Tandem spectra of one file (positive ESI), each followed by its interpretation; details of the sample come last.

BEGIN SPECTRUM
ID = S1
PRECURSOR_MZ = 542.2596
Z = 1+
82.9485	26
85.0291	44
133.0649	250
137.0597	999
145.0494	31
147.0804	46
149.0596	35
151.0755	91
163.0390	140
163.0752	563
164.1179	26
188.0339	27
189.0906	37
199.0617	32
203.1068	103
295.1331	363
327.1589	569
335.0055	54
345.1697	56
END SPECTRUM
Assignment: Tentatively Secoisolariciresinol monoglucoside, COc1cc(CC(CO)C(COC2OC(CO)C(O)C(O)C2O)Cc2ccc(O)c(OC)c2)ccc1O or a related isomer (C26H36O11, [M+NH4]+). Likely class: Lignan glycosides. (p = 0.52). Elutes at 4.2 min.
Annotated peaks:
85.0291: C4H5O2+
133.0649: C9H9O+
137.0597: C8H9O2+
147.0804: C10H11O+
151.0755: C9H11O2+
163.0390: C9H7O3+
163.0752: C10H11O2+
203.1068: C13H15O2+
295.1331: C19H19O3+
345.1697: C20H25O5+
Possible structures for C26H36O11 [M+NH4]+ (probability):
Secoisolariciresinol monoglucoside, COc1cc(CC(CO)C(COC2OC(CO)C(O)C(O)C2O)Cc2ccc(O)c(OC)c2)ccc1O 52%
COc1cc(CC(CO)C(CO)Cc2ccc(OC3OC(CO)C(O)C(O)C3O)c(OC)c2)ccc1O 10%
something else 38%

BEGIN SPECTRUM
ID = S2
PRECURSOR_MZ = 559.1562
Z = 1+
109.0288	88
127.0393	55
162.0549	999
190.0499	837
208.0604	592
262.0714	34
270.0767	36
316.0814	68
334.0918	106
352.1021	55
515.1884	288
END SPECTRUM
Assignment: Low-mass fragments fit 127.0393 C6H7O3+, 109.0288 C6H5O2+. Candidate ion formulas, none certain: C26H27N2O12+ 0.27. Elutes at 4.5 min.

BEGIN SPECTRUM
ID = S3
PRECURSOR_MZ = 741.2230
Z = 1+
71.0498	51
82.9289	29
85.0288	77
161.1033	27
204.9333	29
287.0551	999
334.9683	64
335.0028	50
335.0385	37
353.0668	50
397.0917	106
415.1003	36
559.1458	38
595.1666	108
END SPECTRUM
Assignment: Likely formula C33H40O19 ([M+H]+, ion C33H41O19+). Likely class: Flavonoids. (p = 0.93). Elutes at 4.2 min.
Annotated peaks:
71.0498: C4H7O+
85.0288: C4H5O2+
287.0551: C15H11O6+
353.0668: C19H13O7+
397.0917: C21H17O8+
595.1666: C27H31O15+
Possible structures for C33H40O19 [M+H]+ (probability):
CC1OC(Oc2c(-c3ccc(O)cc3)oc3cc(OC4OC(CO)C(O)C(O)C4OC4OC(C)C(O)C(O)C4O)cc(O)c3c2=O)C(O)C(O)C1O 12%
something else 88%

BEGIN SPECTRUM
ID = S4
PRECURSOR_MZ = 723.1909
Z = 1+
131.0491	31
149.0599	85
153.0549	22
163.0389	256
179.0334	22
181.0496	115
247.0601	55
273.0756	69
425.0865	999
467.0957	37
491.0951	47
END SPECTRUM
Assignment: Best ion formula, uncertain: C36H35O16+. Likely class: Flavonoids. (p = 0.82). Elutes at 4.3 min.
Annotated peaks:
149.0599: C9H9O2+
163.0389: C9H7O3+
181.0496: C9H9O4+
247.0601: C13H11O5+
273.0756: C15H13O5+
425.0865: C22H17O9+

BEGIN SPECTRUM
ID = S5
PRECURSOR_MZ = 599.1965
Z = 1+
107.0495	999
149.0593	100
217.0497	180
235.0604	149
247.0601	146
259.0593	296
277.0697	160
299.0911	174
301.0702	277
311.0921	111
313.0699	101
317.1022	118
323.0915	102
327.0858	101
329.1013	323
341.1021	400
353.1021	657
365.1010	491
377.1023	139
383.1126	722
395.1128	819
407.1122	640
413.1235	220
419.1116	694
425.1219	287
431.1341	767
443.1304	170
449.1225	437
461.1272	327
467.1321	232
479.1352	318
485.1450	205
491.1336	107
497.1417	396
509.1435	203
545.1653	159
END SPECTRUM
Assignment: Likely Phloretin + C-Hex, C-Hex, O=C(CCc1ccc(O)cc1)c1c(O)c(C2OC(CO)C(O)C(O)C2O)c(O)c(C2OC(CO)C(O)C(O)C2O)c1O (C27H34O15, [M+H]+). Likely class: Linear 1,3-diarylpropanoids. (p = 0.75). Elutes at 4.4 min.
Annotated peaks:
107.0495: C7H7O+ hydroxybenzyl
149.0593: C9H9O2+ (*C(=O)CCc1ccc(O)cc1)
217.0497: C12H9O4+
235.0604: C12H11O5+
247.0601: C13H11O5+
259.0593: C14H11O5+
277.0697: C14H13O6+
299.0911: C17H15O5+
301.0702: C16H13O6+
311.0921: C18H15O5+
313.0699: C17H13O6+
317.1022: C17H17O6+
323.0915: C19H15O5+
327.0858: C18H15O6+
329.1013: C18H17O6+
341.1021: C19H17O6+
419.1116: C24H19O7+
431.1341: C22H23O9+
449.1225: C25H21O8+
461.1272: C19H25O13+
467.1321: C25H23O9+
479.1352: C26H23O9+
485.1450: C25H25O10+
509.1435: C27H25O10+ (loss of H10O5)
545.1653: C27H29O12+ (loss of 3 H2O)
Possible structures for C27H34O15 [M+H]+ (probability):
Phloretin + C-Hex, C-Hex, O=C(CCc1ccc(O)cc1)c1c(O)c(C2OC(CO)C(O)C(O)C2O)c(O)c(C2OC(CO)C(O)C(O)C2O)c1O 75%
O=C(CCc1cc(C2OC(CO)C(O)C(O)C2O)c(O)c(C2OC(CO)C(O)C(O)C2O)c1)c1c(O)cc(O)cc1O 4%
something else 21%

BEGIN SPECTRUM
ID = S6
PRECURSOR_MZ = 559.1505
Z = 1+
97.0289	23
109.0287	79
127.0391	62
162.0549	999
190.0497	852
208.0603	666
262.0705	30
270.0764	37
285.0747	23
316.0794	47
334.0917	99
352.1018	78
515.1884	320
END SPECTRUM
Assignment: Low-mass fragments fit 127.0391 C6H7O3+, 109.0287 C6H5O2+. Elutes at 4.4 min.

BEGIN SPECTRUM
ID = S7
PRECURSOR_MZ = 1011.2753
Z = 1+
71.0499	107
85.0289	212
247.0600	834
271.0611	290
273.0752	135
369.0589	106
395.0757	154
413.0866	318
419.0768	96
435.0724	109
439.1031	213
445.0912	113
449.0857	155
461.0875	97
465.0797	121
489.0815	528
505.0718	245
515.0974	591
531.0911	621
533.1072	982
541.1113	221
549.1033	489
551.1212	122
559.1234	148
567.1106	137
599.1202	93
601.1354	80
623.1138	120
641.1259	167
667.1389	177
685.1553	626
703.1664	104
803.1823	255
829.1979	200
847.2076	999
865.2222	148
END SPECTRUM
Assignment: Likely formula C48H50O24 ([M+H]+, ion C48H51O24+). (p = 0.76). Elutes at 4.4 min.
Annotated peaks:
71.0499: C4H7O+
85.0289: C4H5O2+
247.0600: C13H11O5+
271.0611: C15H11O5+
273.0752: C15H13O5+
395.0757: C21H15O8+
413.0866: C21H17O9+
419.0768: C23H15O8+
435.0724: C23H15O9+
439.1031: C23H19O9+
445.0912: C25H17O8+
449.0857: C24H17O9+
461.0875: C25H17O9+
465.0797: C24H17O10+
489.0815: C26H17O10+
515.0974: C28H19O10+
559.1234: C30H23O11+
599.1202: C32H23O12+
601.1354: C32H25O12+
667.1389: C25H31O21+
685.1553: C36H29O14+
703.1664: C36H31O15+
803.1823: C40H35O18+
829.1979: C42H37O18+
847.2076: C42H39O19+
865.2222: C42H41O20+

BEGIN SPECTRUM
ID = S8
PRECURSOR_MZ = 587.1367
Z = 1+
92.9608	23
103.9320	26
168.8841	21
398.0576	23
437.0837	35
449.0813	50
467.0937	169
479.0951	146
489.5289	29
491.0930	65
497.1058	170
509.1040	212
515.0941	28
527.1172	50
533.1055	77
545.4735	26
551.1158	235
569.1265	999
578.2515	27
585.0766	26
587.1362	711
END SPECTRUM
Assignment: Tentatively Schaftoside, O=c1cc(-c2ccc(O)cc2)oc2c(C3OCC(O)C(O)C3O)c(O)c(C3OC(CO)C(O)C(O)C3O)c(O)c12 (C26H28O14, [M+Na]+). Likely class: Flavonoids. (p = 0.62). Elutes at 4.0 min.
Annotated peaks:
467.0937: C22H20NaO10+
479.0951: C23H20NaO10+
509.1040: C24H22NaO11+ (loss of C2H6O3)
527.1172: C24H24NaO12+ (loss of C2H4O2)
569.1265: C26H26NaO13+ (loss of H2O)
587.1362: precursor
Possible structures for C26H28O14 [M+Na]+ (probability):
Schaftoside, O=c1cc(-c2ccc(O)cc2)oc2c(C3OCC(O)C(O)C3O)c(O)c(C3OC(CO)C(O)C(O)C3O)c(O)c12 62%
Isoschaftoside, O=c1cc(-c2ccc(O)cc2)oc2c(C3OC(CO)C(O)C(O)C3O)c(O)c(C3OCC(O)C(O)C3O)c(O)c12 11%
COc1ccc(-c2cc(=O)c3c(O)c(C4OCC(O)C(O)C4O)c(O)c(C4OCC(O)C(O)C4O)c3o2)cc1O 3%
something else 24%

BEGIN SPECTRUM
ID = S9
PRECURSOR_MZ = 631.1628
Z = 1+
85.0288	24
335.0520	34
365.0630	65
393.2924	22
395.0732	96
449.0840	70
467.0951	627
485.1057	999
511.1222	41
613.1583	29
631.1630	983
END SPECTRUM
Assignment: Tentatively COc1cc(-c2cc(=O)c3c(O)c(C4OC(CO)C(O)C(O)C4OC4OC(C)C(O)C(O)C4O)c(O)cc3o2)ccc1O or a related isomer (C28H32O15, [M+Na]+). Likely class: Flavonoids. (p = 0.53). Elutes at 4.3 min.
Annotated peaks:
365.0630: C18H14NaO7+
395.0732: C19H16NaO8+
449.0840: C22H18NaO9+
467.0951: C22H20NaO10+
485.1057: C22H22NaO11+
631.1630: precursor
Possible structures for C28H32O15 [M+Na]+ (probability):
COc1cc(-c2cc(=O)c3c(O)c(C4OC(CO)C(O)C(O)C4OC4OC(C)C(O)C(O)C4O)c(O)cc3o2)ccc1O 10%
something else 90%

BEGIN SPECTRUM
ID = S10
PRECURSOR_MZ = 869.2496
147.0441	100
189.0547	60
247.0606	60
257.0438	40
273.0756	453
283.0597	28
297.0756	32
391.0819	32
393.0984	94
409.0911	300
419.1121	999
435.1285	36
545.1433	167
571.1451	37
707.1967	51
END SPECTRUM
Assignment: Likely formula C42H44O20 ([M+H]+, ion C42H45O20+). Likely class: Flavonoids. (p = 0.82). Elutes at 3.9 min.
Annotated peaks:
147.0441: C9H7O2+
189.0547: C11H9O3+
247.0606: C13H11O5+
257.0438: C14H9O5+
273.0756: C15H13O5+
393.0984: C22H17O7+
409.0911: C22H17O8+
419.1121: C24H19O7+
545.1433: C30H25O10+
707.1967: C36H35O15+
Possible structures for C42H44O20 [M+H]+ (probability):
O=C1CC(c2ccc(O)cc2)Oc2c1c(OC1OC(CO)C(O)C(O)C1O)cc(O)c2C1CC(c2ccc(O)c(O)c2)Oc2cc(O)cc(OC3OC(CO)C(O)C(O)C3O)c21 (in silico) 6%
O=C(c1c(O)cc(O)cc1OC1OC(CO)C(O)C(O)C1O)C1C(c2ccc(O)cc2)C(C(=O)c2c(O)cc(O)cc2OC2OC(CO)C(O)C(O)C2O)C1c1ccc(O)cc1 4%
O=C1CC(c2ccc(O)cc2)Oc2c1c(OC1OC(CO)C(O)C(O)C1O)cc(O)c2C1c2c(O)cc(OC3OC(CO)C(O)C(O)C3O)cc2OC(c2ccc(O)cc2)C1O 4%
something else 86%

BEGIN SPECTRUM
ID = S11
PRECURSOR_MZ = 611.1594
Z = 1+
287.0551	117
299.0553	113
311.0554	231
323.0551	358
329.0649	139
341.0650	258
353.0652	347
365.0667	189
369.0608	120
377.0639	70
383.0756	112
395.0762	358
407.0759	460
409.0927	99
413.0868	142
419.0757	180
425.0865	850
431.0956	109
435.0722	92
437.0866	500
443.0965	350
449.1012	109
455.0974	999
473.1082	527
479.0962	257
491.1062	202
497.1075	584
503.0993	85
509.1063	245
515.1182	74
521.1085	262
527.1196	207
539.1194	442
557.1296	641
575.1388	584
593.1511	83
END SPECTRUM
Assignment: Ion formula C27H31O16+; adduct and structure open. (p = 1.00). Elutes at 4.0 min.
Annotated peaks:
287.0551: C15H11O6+
299.0553: C16H11O6+
311.0554: C17H11O6+
323.0551: C18H11O6+
329.0649: C17H13O7+
341.0650: C18H13O7+
353.0652: C19H13O7+
369.0608: C19H13O8+
383.0756: C20H15O8+
413.0868: C21H17O9+
431.0956: C21H19O10+
443.0965: C22H19O10+
473.1082: C23H21O11+
479.0962: C25H19O10+
491.1062: C19H23O15+
497.1075: C25H21O11+
509.1063: C26H21O11+
515.1182: C25H23O12+ (loss of C2H8O4)
521.1085: C27H21O11+ (loss of H10O5)
527.1196: C26H23O12+ (loss of CH8O4)
539.1194: C27H23O12+ (loss of H8O4)
557.1296: C27H25O13+ (loss of 3 H2O)
575.1388: C27H27O14+ (loss of 2 H2O)
593.1511: C27H29O15+ (loss of H2O)

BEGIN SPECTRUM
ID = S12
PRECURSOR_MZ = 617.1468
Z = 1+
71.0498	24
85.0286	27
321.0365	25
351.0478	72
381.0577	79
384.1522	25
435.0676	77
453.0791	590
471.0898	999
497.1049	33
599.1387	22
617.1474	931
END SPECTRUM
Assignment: Likely 2''-O-rhamnosylisoorietin, CC1OC(OC2C(c3c(O)cc4oc(-c5ccc(O)c(O)c5)cc(=O)c4c3O)OC(CO)C(O)C2O)C(O)C(O)C1O or a close isomer (C27H30O15, [M+Na]+). (p = 0.89). Elutes at 4.0 min.
Annotated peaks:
351.0478: C17H12NaO7+
381.0577: C18H14NaO8+
435.0676: C21H16NaO9+
453.0791: C21H18NaO10+
471.0898: C21H20NaO11+
617.1474: precursor
Possible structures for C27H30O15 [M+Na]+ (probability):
2''-O-rhamnosylisoorietin, CC1OC(OC2C(c3c(O)cc4oc(-c5ccc(O)c(O)c5)cc(=O)c4c3O)OC(CO)C(O)C2O)C(O)C(O)C1O 26%
Orientin 2''-O-rhamnoside, CC1OC(OC2C(c3c(O)cc(O)c4c(=O)cc(-c5ccc(O)c(O)c5)oc34)OC(CO)C(O)C2O)C(O)C(O)C1O 6%
CC1OC(OC2C(c3c(O)cc(O)c4c(=O)c(O)c(-c5ccc(O)cc5)oc34)OC(CO)C(O)C2O)C(O)C(O)C1O 3%
something else 65%

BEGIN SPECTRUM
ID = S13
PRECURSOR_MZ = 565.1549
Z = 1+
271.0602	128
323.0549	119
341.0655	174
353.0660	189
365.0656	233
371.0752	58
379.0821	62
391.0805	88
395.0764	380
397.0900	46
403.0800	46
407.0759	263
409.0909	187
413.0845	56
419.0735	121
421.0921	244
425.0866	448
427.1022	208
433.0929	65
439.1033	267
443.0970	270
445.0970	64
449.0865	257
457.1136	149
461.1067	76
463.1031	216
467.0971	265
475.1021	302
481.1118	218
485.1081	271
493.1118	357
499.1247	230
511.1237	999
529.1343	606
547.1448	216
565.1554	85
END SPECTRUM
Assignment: Likely formula C26H28O14 ([M+H]+, ion C26H29O14+). Likely class: Flavonoids. (p = 0.99). Elutes at 4.4 min.
Annotated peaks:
271.0602: C15H11O5+
323.0549: C18H11O6+
341.0655: C18H13O7+
353.0660: C19H13O7+
371.0752: C19H15O8+
403.0800: C23H15O7+
421.0921: C23H17O8+
427.1022: C22H19O9+
433.0929: C24H17O8+
439.1033: C23H19O9+
443.0970: C22H19O10+
445.0970: C18H21O13+
449.0865: C24H17O9+
457.1136: C23H21O10+
461.1067: C22H21O11+
463.1031: C25H19O9+
467.0971: C24H19O10+ (loss of C2H10O4)
475.1021: C26H19O9+ (loss of H10O5)
481.1118: C25H21O10+ (loss of CH8O4)
485.1081: C24H21O11+ (loss of C2H8O3)
493.1118: C26H21O10+ (loss of H8O4)
499.1247: C25H23O11+ (loss of CH6O3)
511.1237: C26H23O11+ (loss of 3 H2O)
529.1343: C26H25O12+ (loss of 2 H2O)
547.1448: C26H27O13+ (loss of H2O)
565.1554: precursor
Possible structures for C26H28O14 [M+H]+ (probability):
CC1OC(c2c(O)c(C3OCC(O)C(O)C3O)c3oc(-c4ccc(O)c(O)c4)cc(=O)c3c2O)C(O)C(O)C1O 26%
CC1OC(c2c(O)c(C3OCC(O)C(O)C3O)c(O)c3c(=O)cc(-c4ccc(O)c(O)c4)oc23)C(O)C(O)C1O 12%
something else 62%

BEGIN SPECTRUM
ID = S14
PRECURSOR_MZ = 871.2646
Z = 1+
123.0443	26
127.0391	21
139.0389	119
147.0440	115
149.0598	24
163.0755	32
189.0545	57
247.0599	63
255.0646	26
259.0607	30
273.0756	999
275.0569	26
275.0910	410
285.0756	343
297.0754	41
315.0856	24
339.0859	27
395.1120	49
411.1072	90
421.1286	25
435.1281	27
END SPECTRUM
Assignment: Best ion formula, uncertain: C42H47O20+. (p = 0.51). Elutes at 4.1 min.
Annotated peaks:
139.0389: C7H7O3+
147.0440: C9H7O2+
189.0545: C11H9O3+
247.0599: C13H11O5+
273.0756: C15H13O5+
275.0910: C15H15O5+
285.0756: C16H13O5+
297.0754: C17H13O5+
395.1120: C22H19O7+
411.1072: C22H19O8+

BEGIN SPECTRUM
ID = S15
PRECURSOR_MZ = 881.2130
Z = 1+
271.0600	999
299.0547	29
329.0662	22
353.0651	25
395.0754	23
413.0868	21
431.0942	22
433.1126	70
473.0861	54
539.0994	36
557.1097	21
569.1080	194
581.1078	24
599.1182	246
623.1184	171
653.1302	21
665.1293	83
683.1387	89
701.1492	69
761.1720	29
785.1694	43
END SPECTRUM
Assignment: Best ion formula, uncertain: C42H41O21+. This ion alone may not settle the call. (p = 0.57). Elutes at 4.1 min.
Annotated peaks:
271.0600: C15H11O5+
433.1126: C21H21O10+
473.0861: C26H17O9+
569.1080: C31H21O11+
599.1182: C32H23O12+
623.1184: C34H23O12+
683.1387: C36H27O14+
701.1492: C36H29O15+
785.1694: C40H33O17+ (loss of C2H8O4)

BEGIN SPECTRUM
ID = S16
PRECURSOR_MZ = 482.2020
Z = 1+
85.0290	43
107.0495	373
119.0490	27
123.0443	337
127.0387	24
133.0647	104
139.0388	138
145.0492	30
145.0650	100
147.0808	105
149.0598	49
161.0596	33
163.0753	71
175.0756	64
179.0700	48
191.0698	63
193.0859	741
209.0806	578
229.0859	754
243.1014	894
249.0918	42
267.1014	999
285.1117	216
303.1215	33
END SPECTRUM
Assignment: Likely formula C23H28O10 ([M+NH4]+, ion C23H32NO10+). (p = 0.75). Elutes at 4.1 min.
Annotated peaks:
85.0290: C4H5O2+
107.0495: C7H7O+
123.0443: C7H7O2+
133.0647: C9H9O+
139.0388: C7H7O3+
145.0650: C10H9O+
147.0808: C10H11O+
149.0598: C9H9O2+
163.0753: C10H11O2+
175.0756: C11H11O2+
179.0700: C10H11O3+
191.0698: C11H11O3+
193.0859: C11H13O3+
209.0806: C11H13O4+
229.0859: C14H13O3+
243.1014: C15H15O3+
249.0918: C17H13O2+
285.1117: C17H17O4+

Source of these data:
Sample origin: Schizachyrium scoparium
MS platform: Orbitrap Fusion
Study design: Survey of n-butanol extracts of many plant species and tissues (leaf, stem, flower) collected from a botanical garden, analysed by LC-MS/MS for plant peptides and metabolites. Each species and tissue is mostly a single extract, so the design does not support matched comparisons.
Setting: botanical garden, adult live plants
Material: flower
Dataset: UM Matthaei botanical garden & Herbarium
Keywords: Plant peptides
